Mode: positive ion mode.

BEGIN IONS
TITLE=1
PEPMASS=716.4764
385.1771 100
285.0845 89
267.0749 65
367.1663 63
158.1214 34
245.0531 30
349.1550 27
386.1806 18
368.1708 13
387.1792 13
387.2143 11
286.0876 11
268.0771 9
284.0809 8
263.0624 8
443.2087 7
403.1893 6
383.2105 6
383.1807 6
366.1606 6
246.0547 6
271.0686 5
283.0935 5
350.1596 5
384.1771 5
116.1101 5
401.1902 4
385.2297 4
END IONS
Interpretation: Candidate ion formulas, none certain: C41H66NO9+ (score 0.24, explains 94%). tR 280 s.

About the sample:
Sample origin: Homo sapiens
MS platform: maXis
Preparation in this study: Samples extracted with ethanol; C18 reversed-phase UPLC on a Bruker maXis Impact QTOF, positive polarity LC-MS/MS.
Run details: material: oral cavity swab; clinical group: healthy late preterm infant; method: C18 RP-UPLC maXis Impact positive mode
